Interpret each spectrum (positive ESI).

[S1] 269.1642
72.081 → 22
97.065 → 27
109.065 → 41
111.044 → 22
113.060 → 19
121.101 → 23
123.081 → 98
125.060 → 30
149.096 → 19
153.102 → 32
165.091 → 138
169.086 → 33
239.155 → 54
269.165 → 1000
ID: Small ions: 153.102 C8H13N2O+, 149.096 C10H13O+, 121.101 C9H13+, 109.065 C7H9O+, 97.065 C6H9O+, 72.081 C4H10N+. No confident formula. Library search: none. Elutes at 175 s.

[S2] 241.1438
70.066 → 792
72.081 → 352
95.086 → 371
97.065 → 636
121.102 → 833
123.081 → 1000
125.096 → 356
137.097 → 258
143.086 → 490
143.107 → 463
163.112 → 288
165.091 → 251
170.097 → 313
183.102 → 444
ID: Neutral losses: C6H10O4 to 95.086. Small ions: 170.097 C12H12N+, 163.112 C11H15O+, 143.107 C8H15O2+, 137.097 C9H13O+, 125.096 C8H13O+, 121.102 C9H13+, 97.065 C6H9O+, 95.086 C7H11+, 72.081 C4H10N+, 70.066 C4H8N+. Often a marker: 70.066 (proline immonium); isomers are possible. No confident formula. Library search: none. Elutes at 187 s.

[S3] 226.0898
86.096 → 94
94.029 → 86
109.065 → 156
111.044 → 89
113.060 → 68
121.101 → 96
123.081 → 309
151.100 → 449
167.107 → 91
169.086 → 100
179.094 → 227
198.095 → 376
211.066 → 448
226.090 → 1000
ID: Neutral losses: CO to 198.095. Candidate ion formulas, none certain: C11H16NO2S+, score 0.89. If right, neutral C11H15NO2S, [M+H]+. If C11H16NO2S+: fragment formulas: 198.095 C10H16NOS+, 167.107 C10H15O2+, 121.101 C9H13+, 113.060 C6H9O2+, 111.044 C6H7O2+, 109.065 C7H9O+, 94.029 C5H4NO+, 86.096 C5H12N+. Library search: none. Elutes at 203 s.

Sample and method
Species: Homo sapiens
Mass spectrometer: Q Exactive
Preparation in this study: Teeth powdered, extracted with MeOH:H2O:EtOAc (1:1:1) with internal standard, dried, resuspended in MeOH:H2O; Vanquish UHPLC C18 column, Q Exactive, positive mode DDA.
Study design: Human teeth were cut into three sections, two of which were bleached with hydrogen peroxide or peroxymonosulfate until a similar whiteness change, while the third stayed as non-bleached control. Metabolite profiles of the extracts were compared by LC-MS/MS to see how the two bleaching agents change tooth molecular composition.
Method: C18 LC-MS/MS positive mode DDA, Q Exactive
Treatment: peroxymonosulfate bleaching
Material: tooth crown (enamel and dentin)
Dataset: phase 3 300 human teeth samples
